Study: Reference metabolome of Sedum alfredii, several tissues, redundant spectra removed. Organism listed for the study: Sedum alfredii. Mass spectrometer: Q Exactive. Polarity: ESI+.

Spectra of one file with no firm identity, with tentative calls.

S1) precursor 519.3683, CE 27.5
strong (>30%): 93.071 [C7H9+] 95.086 [C7H11+] 135.117 [C10H15+] 163.112 [C11H15O+] 227.128 [C12H19O4+] 519.367 [precursor]
medium (5-30%): 55.055 [C4H7+] 83.086 [C6H11+] 107.086 [C8H11+] 145.101 [C11H13+]
Interpretation: Best ion formula, uncertain: C31H51O6+. Estimated probability 0.77.

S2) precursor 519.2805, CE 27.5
strong (>30%): 85.029 [C4H5O2+] 99.045 [C5H7O2+] 103.040 [C4H7O3+] 127.039 [C6H7O3+] 145.050 [C6H9O4+] 163.060 [C6H11O5+]
medium (5-30%): 71.050 [C4H7O+] 97.029 [C5H5O2+] 109.029 [C6H5O2+] 195.175 [C13H23O+]
Interpretation: Ion C25H43O11+, likely [M+H]+ of C25H42O11; structure open. Estimated probability 0.81.

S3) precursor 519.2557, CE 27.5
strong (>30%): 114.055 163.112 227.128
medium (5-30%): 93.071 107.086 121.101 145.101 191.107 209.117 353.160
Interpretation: Ranked ion formulas (unconfirmed): C23H39N2O11+, score 0.58. If C23H39N2O11+: fragments: 353.160 C18H25O7+, 227.128 C12H19O4+, 209.117 C12H17O3+, 191.107 C12H15O2+, 163.112 C11H15O+, 145.101 C11H13+, 121.101 C9H13+, 114.055 C5H8NO2+, 107.086 C8H11+, 93.071 C7H9+.

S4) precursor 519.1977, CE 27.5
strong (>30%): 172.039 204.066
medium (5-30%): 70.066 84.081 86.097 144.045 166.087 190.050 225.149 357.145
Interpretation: Mass differences fit C6H10O5 to 357.145. Fragments with one fitting formula: 86.097 C5H12N+, 84.081 C5H10N+. Ranked ion formulas (unconfirmed): C25H31N2O10+, score 0.45.

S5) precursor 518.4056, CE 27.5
strong (>30%): 55.055 [C4H7+] 83.086 [C6H11+] 97.102 [C7H13+] 125.096 [C8H13O+] 189.112 [C9H17O4+] 227.128 [C12H19O4+] 245.139 [C12H21O5+] 313.274 483.368 [C28H51O6+]
medium (5-30%): 57.071 [C4H9+]
Interpretation: Best ion formula, uncertain: C28H56NO7+.

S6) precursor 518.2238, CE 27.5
strong (>30%): 130.050 [C5H8NO3+]
medium (5-30%): 93.070 [C7H9+] 107.086 [C8H11+] 121.102 [C9H13+] 163.112 [C11H15O+] 191.107 [C12H15O2+] 209.117 [C12H17O3+] 227.128 [C12H19O4+] 518.223 [precursor]
weak (<5%): 124.039 [C6H6NO2+]
Interpretation: Best ion formula, uncertain: C23H36NO12+. Estimated probability 0.61.

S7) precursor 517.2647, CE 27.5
strong (>30%): 209.154 [C13H21O2+]
medium (5-30%): 85.029 [C4H5O2+] 121.102 [C9H13+] 137.096 [C9H13O+] 151.112 [C10H15O+] 165.128 [C11H17O+] 191.143 [C13H19O+]
weak (<5%): 69.034 [C4H5O+] 371.207 [C19H31O7+]
Interpretation: [M+H]+ of C25H40O11; a weak lead is Eriojaposide B, CC1=CC(=O)CC(C)(C)C1C=CC(C)OC1OC(COC2OC(C)C(O)C(O)C2O)C(O)C(O)C1O or something close to it. Likely class: Fatty Acyls. Estimated probability 0.51.

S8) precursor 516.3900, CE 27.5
strong (>30%): 55.055 [C4H7+] 69.071 [C5H9+] 83.086 [C6H11+] 97.102 [C7H13+] 125.096 [C8H13O+] 189.112 [C9H17O4+] 227.128 [C12H19O4+] 245.139 [C12H21O5+] 311.258 481.352 [C28H49O6+]
Interpretation: Best ion formula, uncertain: C28H54NO7+.

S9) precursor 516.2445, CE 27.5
strong (>30%): 69.071 [C5H9+] 85.029 [C4H5O2+] 105.019 [C3H5O4+] 127.039 [C6H7O3+] 151.075 [C9H11O2+] 195.102 [C11H15O3+]
medium (5-30%): 69.034 [C4H5O+] 87.008 [C3H3O3+] 97.029 [C5H5O2+] 251.164 [C15H23O3+]
Interpretation: Best ion formula, uncertain: C24H38NO11+. Estimated probability 0.82.

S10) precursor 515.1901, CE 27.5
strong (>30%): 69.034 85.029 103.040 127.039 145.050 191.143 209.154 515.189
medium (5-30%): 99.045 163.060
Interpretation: Fragments with one fitting formula: 127.039 C6H7O3+, 103.040 C4H7O3+, 99.045 C5H7O2+, 85.029 C4H5O2+.

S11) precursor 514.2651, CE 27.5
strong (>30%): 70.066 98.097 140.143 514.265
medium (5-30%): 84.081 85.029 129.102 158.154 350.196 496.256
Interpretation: Fragments with one fitting formula: 158.154 C9H20NO+, 140.143 C9H18N+, 129.102 C6H13N2O+, 98.097 C6H12N+, 85.029 C4H5O2+, 84.081 C5H10N+. Possible markers: 84.081 (lysine or pipecolate immonium).

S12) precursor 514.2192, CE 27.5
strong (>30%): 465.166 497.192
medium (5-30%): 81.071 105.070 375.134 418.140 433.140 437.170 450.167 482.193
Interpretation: Mass differences fit CH4O to 482.193. Ranked ion formulas (unconfirmed): C26H32N3O8+, score 0.56. If C26H32N3O8+: assigned ions: 497.192 C26H29N2O8+, 482.193 C25H28N3O7+, 465.166 C25H25N2O7+, 450.167 C24H24N3O6+, 433.140 C24H21N2O6+, 105.070 C8H9+, 81.071 C6H9+.

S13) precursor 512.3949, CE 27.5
strong (>30%): 67.055 [C5H7+] 95.086 [C7H11+] 215.128 [C11H19O4+] 337.274 [C21H37O3+] 477.358 [C29H49O5+]
medium (5-30%): 69.071 [C5H9+] 81.071 [C6H9+] 93.070 [C7H9+] 256.263 [C16H34NO+] 283.263
Interpretation: Best ion formula, uncertain: C29H54NO6+.

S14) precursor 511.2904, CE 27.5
strong (>30%): 67.055 [C5H7+] 79.055 [C6H7+] 81.034 [C5H5O+] 81.071 [C6H9+] 91.055 [C7H7+] 93.071 [C7H9+] 105.070 [C8H9+] 119.086 [C9H11+] 275.201 [C18H27O2+] 349.238 [C21H33O4+]
Interpretation: Best ion formula, uncertain: C27H43O9+. Estimated probability 0.81.

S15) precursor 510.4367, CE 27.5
strong (>30%): 57.071 [C4H9+] 89.060 133.086 493.410 [C27H57O7+]
medium (5-30%): 71.086 [C5H11+] 85.102 [C6H13+] 177.112 283.175 [C12H27O7+] 299.294
weak (<5%): 69.071 [C5H9+]
Interpretation: [M+NH4]+ of C27H56O7; a weak lead is CCCCCCCCCCCCCCCOCCOCCOCCOCCOCCOCCO or something close to it. Likely class: Organooxygen compounds. Estimated probability 0.57.
Chance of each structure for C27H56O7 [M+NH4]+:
  CCCCCCCCCCCCCCCOCCOCCOCCOCCOCCOCCO (57%)
  none of these (43%)

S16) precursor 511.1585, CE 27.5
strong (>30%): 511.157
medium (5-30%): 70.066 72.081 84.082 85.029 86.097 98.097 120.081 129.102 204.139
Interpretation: Fragments with one fitting formula: 129.102 C6H13N2O+, 120.081 C8H10N+, 98.097 C6H12N+, 86.097 C5H12N+, 85.029 C4H5O2+, 84.082 C5H10N+, 72.081 C4H10N+. Possible markers: 120.081 (phenylalanine immonium), 86.097 (leucine or isoleucine immonium), 84.082 (lysine or pipecolate immonium).

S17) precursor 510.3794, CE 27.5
strong (>30%): 67.055 [C5H7+] 95.086 [C7H11+] 215.128 [C11H19O4+] 335.258 [C21H35O3+]
medium (5-30%): 79.055 [C6H7+] 81.071 [C6H9+] 93.071 [C7H9+] 107.086 [C8H11+] 261.222 [C18H29O+] 475.342 [C29H47O5+]
Interpretation: Best ion formula, uncertain: C29H52NO6+.

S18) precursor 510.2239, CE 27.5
strong (>30%): 108.081 [C7H10N+] 150.092 [C9H12NO+] 172.039 [C10H6NO2+] 190.050 [C10H8NO3+] 204.066 [C11H10NO3+] 309.124 [C18H17N2O3+] 478.198 [C26H28N3O6+]
medium (5-30%): 108.045 [C6H6NO+] 146.060 [C9H8NO+] 168.066 [C8H10NO3+]
Interpretation: Best ion formula, uncertain: C27H32N3O7+. Estimated probability 0.85.

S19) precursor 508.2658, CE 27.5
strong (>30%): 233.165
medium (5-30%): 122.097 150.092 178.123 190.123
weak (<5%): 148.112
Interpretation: Ranked ion formulas (unconfirmed): C25H38N3O8+, score 0.55. If right, neutral C25H37N3O8, [M+H]+. If C25H38N3O8+: assigned ions: 233.165 C14H21N2O+, 190.123 C12H16NO+, 178.123 C11H16NO+, 150.092 C9H12NO+, 148.112 C10H14N+, 122.097 C8H12N+.

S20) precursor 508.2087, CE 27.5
strong (>30%): 279.113 [C17H15N2O2+] 307.108 [C18H15N2O3+] 476.182 [C26H26N3O6+]
medium (5-30%): 148.076 [C9H10NO+] 172.039 [C10H6NO2+] 190.050 [C10H8NO3+] 204.066 [C11H10NO3+] 251.118 [C16H15N2O+] 325.118 341.113 [C18H17N2O5+]
Interpretation: Best ion formula, uncertain: C27H30N3O7+. Estimated probability 0.63.

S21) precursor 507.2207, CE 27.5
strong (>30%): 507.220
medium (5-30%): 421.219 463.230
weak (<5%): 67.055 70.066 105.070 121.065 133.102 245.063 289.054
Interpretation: Fragments with one fitting formula: 133.102 C10H13+, 121.065 C8H9O+, 105.070 C8H9+, 70.066 C4H8N+.

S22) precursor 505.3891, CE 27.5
strong (>30%): 55.055 [C4H7+] 67.055 [C5H7+] 69.071 [C5H9+] 81.071 [C6H9+] 83.086 [C6H11+] 505.389 [precursor]
medium (5-30%): 79.055 [C6H7+] 93.071 [C7H9+] 97.102 [C7H13+] 107.086 [C8H11+]
Interpretation: Best ion formula, uncertain: C31H53O5+.

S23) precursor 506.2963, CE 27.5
strong (>30%): 93.070 [C7H9+] 105.070 [C8H9+] 107.086 [C8H11+] 121.101 [C9H13+] 145.101 [C11H13+] 163.112 [C11H15O+] 191.107 [C12H15O2+] 209.117 [C12H17O3+] 227.128 [C12H19O4+] 353.160
Interpretation: Best ion formula, uncertain: C24H44NO10+. Estimated probability 0.83.

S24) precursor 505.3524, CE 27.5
strong (>30%): 55.055 [C4H7+] 67.055 [C5H7+] 79.055 [C6H7+] 81.071 [C6H9+] 93.070 [C7H9+] 97.102 [C7H13+] 125.096 [C8H13O+] 195.003 227.128 [C12H19O4+] 505.351 [precursor]
Interpretation: The ion is C30H49O6+. Estimated probability 0.99.

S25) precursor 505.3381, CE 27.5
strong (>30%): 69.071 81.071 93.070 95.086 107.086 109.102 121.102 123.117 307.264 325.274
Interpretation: Fragments with one fitting formula: 123.117 C9H15+, 121.102 C9H13+, 109.102 C8H13+, 107.086 C8H11+, 95.086 C7H11+, 93.070 C7H9+, 81.071 C6H9+.

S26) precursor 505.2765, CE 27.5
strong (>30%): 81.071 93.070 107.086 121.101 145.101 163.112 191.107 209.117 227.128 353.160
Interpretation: Fragments with one fitting formula: 163.112 C11H15O+, 145.101 C11H13+, 121.101 C9H13+, 107.086 C8H11+, 93.070 C7H9+, 81.071 C6H9+. Ranked ion formulas (unconfirmed): C23H41N2O10+, score 0.11.

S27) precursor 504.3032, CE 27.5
strong (>30%): 70.066 [C4H8N+] 72.082 [C4H10N+] 74.061 [C3H8NO+] 86.097 [C5H12N+] 155.082 [C7H11N2O2+] 173.129 [C8H17N2O2+] 201.123 [C9H17N2O3+] 238.119 [C11H16N3O3+] 256.129 [C11H18N3O4+] 355.198 [C16H27N4O5+]
Interpretation: Best ion formula, uncertain: C22H42N5O8+. Likely class: Carboxylic acids and derivatives. Estimated probability 0.59.
Chance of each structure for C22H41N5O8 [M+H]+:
  CCC(C)C(NC(=O)C(NC(=O)C(C)NC(=O)C(NC(=O)C(N)CO)C(C)CC)C(C)O)C(=O)O (15%)
  none of these (85%)

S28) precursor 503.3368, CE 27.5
strong (>30%): 105.070 [C8H9+] 203.180 [C15H23+] 439.321 [C29H43O3+] 457.332 [C29H45O4+]
medium (5-30%): 81.071 [C6H9+] 95.086 [C7H11+] 107.086 [C8H11+] 119.086 [C9H11+] 133.101 [C10H13+] 173.132 [C13H17+]
Interpretation: [M+H]+ of C30H46O6; best candidate, uncertain: Medicagenic acid, CC1(C)CCC2(C(=O)O)CCC3(C)C(=CCC4C5(C)CC(O)C(O)C(C)(C(=O)O)C5CCC43C)C2C1. Likely class: Prenol lipids. Estimated probability 0.69.
Chance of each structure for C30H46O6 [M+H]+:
  Medicagenic acid, CC1(C)CCC2(C(=O)O)CCC3(C)C(=CCC4C5(C)CC(O)C(O)C(C)(C(=O)O)C5CCC43C)C2C1 (69%)
  none of these (31%)

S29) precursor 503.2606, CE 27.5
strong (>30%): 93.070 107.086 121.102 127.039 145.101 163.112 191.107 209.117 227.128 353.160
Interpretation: Fragments with one fitting formula: 163.112 C11H15O+, 145.101 C11H13+, 127.039 C6H7O3+, 121.102 C9H13+, 107.086 C8H11+, 93.070 C7H9+. Ranked ion formulas (unconfirmed): C23H39N2O10+, score 0.35.

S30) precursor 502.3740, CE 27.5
strong (>30%): 71.086 [C5H11+] 89.060 121.065 [C8H9O+] 133.086 291.232 359.206 485.348 [C27H49O7+]
medium (5-30%): 57.071 [C4H9+] 85.102 [C6H13+] 165.091 [C10H13O2+]
Interpretation: [M+NH4]+ of C27H48O7; a weak lead is CCCCCCCCCc1ccc(OCCOCCOCCOCCOCCOCCO)cc1 or something close to it. Likely class: Benzene and substituted derivatives. Estimated probability 0.51.
Chance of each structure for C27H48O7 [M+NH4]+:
  CCCCCCC(C)(C)c1ccc(OCCOCCOCCOCCOCCOCCO)cc1 (21%)
  CCCCCCCCCc1ccc(OCCOCCOCCOCCOCCOCCO)cc1 (14%)
  none of these (65%)
